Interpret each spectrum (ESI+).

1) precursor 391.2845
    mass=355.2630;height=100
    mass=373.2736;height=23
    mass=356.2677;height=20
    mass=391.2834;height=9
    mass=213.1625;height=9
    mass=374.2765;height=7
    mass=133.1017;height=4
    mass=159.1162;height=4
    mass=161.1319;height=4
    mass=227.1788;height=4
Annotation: [M+H-H2O]+ of C24H40O5; probably cholic acid, CC(CCC(=O)O)C1CCC2C3C(O)CC4CC(O)CCC4(C)C3CC(O)C12C or a near isomer. Class: Steroids and steroid derivatives. (p = 0.77). Elutes at 4.7 min.
Assigned peaks: m/z 159.1162 C12H15+; m/z 161.1319 C12H17+; m/z 227.1788 C17H23+; m/z 355.2630 C24H35O2+; m/z 373.2736 C24H37O3+; m/z 391.2834 C24H39O4+ (precursor)
Ranked candidates: 37% cholic acid, CC(CCC(=O)O)C1CCC2C3C(O)CC4CC(O)CCC4(C)C3CC(O)C12C as [M+H-H2O]+; 4% CC(CCC(=O)O)C1CCC2C3CCC4CC(O)CCC4(C)C34OC4CC12C as [M+H]+; 4% 3beta-Hydroxy-11-oxo-5beta-cholan-24-oic Acid, CC(CCC(=O)O)C1CCC2C3CCC4CC(O)CCC4(C)C3C(=O)CC12C as [M+H]+; 4% CC(CCC(=O)O)C1CCC2C3C(O)CC4CC(O)CCC4(C)C3C(O)CC12C as [M+H-H2O]+; 4% 3alpha,12alpha,15alpha-Trihydroxy-5beta-cholan-24-oic Acid, CC(CCC(=O)O)C1CC(O)C2C3CCC4CC(O)CCC4(C)C3CC(O)C12C as [M+H-H2O]+; 47% something else

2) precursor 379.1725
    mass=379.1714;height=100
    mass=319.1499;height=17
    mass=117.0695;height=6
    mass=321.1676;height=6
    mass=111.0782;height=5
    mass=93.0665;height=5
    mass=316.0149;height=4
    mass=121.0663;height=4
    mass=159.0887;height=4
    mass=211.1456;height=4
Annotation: Best ion formula, uncertain: C18H28NaO7+. Elutes at 4.5 min.

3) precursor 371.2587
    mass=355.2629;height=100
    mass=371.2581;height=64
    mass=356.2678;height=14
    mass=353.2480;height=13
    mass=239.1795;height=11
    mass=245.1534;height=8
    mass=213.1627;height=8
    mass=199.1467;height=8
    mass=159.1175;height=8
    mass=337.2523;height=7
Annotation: Composition C24H35O3+; not identified further. Elutes at 4.7 min.

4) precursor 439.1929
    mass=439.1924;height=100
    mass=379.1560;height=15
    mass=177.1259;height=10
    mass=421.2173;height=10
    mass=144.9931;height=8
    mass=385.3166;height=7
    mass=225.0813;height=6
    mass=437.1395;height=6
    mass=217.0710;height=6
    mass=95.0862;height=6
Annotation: Best ion formula, uncertain: C20H32NaO9+. A better scan would help confirm this. Elutes at 4.6 min.

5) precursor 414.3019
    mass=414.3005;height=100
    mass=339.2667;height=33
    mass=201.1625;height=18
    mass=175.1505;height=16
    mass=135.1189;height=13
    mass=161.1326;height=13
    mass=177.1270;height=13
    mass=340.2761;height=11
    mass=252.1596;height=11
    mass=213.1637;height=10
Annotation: Composition C26H40NO3+; not identified further. A better scan would help confirm this. Elutes at 4.7 min.

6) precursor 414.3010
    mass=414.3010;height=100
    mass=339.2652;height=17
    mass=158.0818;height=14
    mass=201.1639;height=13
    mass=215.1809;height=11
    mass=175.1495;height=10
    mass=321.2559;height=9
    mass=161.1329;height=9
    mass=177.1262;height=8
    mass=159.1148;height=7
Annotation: Composition C26H40NO3+; not identified further. A better scan would help confirm this. Elutes at 4.8 min.

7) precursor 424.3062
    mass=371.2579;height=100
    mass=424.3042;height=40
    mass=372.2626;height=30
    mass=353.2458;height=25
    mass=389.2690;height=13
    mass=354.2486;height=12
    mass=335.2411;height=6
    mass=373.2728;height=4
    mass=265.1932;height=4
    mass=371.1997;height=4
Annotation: C24H42NO5+; most likely C24H38O5 as [M+NH4]+. No structure assigned. Class: Steroids and steroid derivatives. A better scan would help confirm this. (p = 0.79). Elutes at 4.6 min.
Assigned peaks: m/z 371.2579 C24H35O3+; m/z 389.2690 C24H37O4+; m/z 424.3042 C24H42NO5+ (precursor)
Ranked candidates for C24H38O5 [M+NH4]+: 23% 3-alpha-7-beta-12-keto, CC(CCC(=O)O)C1CCC2C3C(O)CC4CC(O)CCC4(C)C3CC(=O)C12C; 15% 7-Ketodeoxycholic acid, CC(CCC(=O)O)C1CCC2C3C(=O)CC4CC(O)CCC4(C)C3CC(O)C12C; 5% 3beta,7alpha,12alpha-Trihydroxychol-5-en-24-oic Acid, CC(CCC(=O)O)C1CCC2C3C(O)C=C4CC(O)CCC4(C)C3CC(O)C12C; 4% CC(CCC(=O)O)C1CCC2C3C(O)CC4CC(O)CCC4(C)C3C(=O)CC12C; 3% 3-Dehydrocholic acid, CC(CCC(=O)O)C1CCC2C3C(O)CC4CC(=O)CCC4(C)C3CC(O)C12C; 50% something else

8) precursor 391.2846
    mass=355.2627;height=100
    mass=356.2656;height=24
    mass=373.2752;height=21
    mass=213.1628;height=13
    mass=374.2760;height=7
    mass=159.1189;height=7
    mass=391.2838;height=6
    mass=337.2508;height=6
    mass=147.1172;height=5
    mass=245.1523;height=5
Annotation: [M+H-H2O]+ of C24H40O5; probably cholic acid, CC(CCC(=O)O)C1CCC2C3C(O)CC4CC(O)CCC4(C)C3CC(O)C12C or a near isomer. Class: Steroids and steroid derivatives. (p = 0.76). Elutes at 4.7 min.
Assigned peaks: m/z 147.1172 C11H15+; m/z 213.1628 C16H21+; m/z 355.2627 C24H35O2+; m/z 391.2838 C24H39O4+ (precursor)
Ranked candidates: 36% cholic acid, CC(CCC(=O)O)C1CCC2C3C(O)CC4CC(O)CCC4(C)C3CC(O)C12C as [M+H-H2O]+; 4% CC(CCC(=O)O)C1CCC2C3CCC4CC(O)CCC4(C)C34OC4CC12C as [M+H]+; 4% 3beta-Hydroxy-11-oxo-5beta-cholan-24-oic Acid, CC(CCC(=O)O)C1CCC2C3CCC4CC(O)CCC4(C)C3C(=O)CC12C as [M+H]+; 4% CC(CCC(=O)O)C1CCC2C3C(O)CC4CC(O)CCC4(C)C3C(O)CC12C as [M+H-H2O]+; 4% 3alpha,12alpha,15alpha-Trihydroxy-5beta-cholan-24-oic Acid, CC(CCC(=O)O)C1CC(O)C2C3CCC4CC(O)CCC4(C)C3CC(O)C12C as [M+H-H2O]+; 48% something else

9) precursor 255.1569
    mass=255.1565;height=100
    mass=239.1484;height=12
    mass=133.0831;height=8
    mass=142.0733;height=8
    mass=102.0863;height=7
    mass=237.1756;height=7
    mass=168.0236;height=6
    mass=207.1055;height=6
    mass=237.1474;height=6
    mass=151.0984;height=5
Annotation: Composition C12H24NaO4+; not identified further. A better scan would help confirm this. Elutes at 4.7 min.

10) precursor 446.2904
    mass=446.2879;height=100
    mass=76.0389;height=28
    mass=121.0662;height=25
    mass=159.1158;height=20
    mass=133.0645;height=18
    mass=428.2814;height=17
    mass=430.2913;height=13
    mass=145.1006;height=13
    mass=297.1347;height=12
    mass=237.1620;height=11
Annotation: Best ion formula, uncertain: C26H40NO5+. Elutes at 4.6 min.

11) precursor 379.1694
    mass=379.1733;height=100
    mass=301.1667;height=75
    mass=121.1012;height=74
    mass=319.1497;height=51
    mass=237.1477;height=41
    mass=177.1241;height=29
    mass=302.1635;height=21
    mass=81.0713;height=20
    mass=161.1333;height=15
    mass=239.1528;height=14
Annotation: Low-mass fragments fit 121.1012 C9H13+. No formula scored well. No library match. Elutes at 4.6 min.

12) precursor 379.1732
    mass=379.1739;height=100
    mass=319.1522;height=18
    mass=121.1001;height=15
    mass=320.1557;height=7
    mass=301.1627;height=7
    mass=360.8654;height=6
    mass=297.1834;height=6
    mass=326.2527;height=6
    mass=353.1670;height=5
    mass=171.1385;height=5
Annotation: Composition C18H28NaO7+; not identified further. A better scan would help confirm this. Elutes at 4.5 min.

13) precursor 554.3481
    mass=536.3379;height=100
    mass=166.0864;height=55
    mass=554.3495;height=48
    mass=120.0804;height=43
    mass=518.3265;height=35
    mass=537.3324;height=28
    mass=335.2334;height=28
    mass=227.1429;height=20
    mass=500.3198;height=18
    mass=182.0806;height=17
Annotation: C33H48NO6+; most likely C33H47NO6 as [M+H]+. No structure assigned. Class: Steroids and steroid derivatives. A better scan would help confirm this. (p = 0.78). Elutes at 4.7 min.
Assigned peaks: m/z 120.0804 C8H10N+; m/z 166.0864 C9H12NO2+; m/z 182.0806 C9H12NO3+; m/z 227.1429 C16H19O+; m/z 518.3265 C33H44NO4+; m/z 536.3379 C33H46NO5+; m/z 554.3495 C33H48NO6+ (precursor)
Ranked candidates for C33H47NO6 [M+H]+: 11% CC(CCC(=O)NC(Cc1ccccc1)C(=O)O)C1CCC2C3C(=O)CC4CC(O)CCC4(C)C3CC(O)C12C (in silico); 3% CC(CCC(=O)NC(Cc1ccccc1)C(=O)O)C1CCC2C3C(=O)C(O)C4CC(O)CCC4(C)C3CCC12C (in silico); 86% something else

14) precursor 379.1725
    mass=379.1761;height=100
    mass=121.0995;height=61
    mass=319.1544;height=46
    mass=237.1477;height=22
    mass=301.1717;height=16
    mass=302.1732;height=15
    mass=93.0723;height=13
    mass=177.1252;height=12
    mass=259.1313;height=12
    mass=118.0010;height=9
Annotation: No formula scored well. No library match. Elutes at 4.6 min.

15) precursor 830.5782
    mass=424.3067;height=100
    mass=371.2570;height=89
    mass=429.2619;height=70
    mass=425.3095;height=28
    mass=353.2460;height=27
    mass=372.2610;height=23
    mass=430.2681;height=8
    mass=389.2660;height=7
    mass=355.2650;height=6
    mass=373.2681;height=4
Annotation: C48H80NO10+; most likely C24H38O5 as [2M+NH4]+. No structure assigned. Class: Steroids and steroid derivatives. This ion alone may not settle the call. (p = 0.78). Elutes at 4.6 min.
Assigned peaks: m/z 353.2460 C24H33O2+; m/z 371.2570 C24H35O3+; m/z 424.3067 C24H42NO5+; m/z 429.2619 C26H37O5+

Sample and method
Organism or sample type: Homo sapiens
Acquired on: maXis impact HD
Extract: 90% ethanol-water
Method: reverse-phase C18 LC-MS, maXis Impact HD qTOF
Material: stool (fecal swab)
Project: American Gut Phase 1 - Metabolomics
Tags: human, stool, fecal, metabolome
Repository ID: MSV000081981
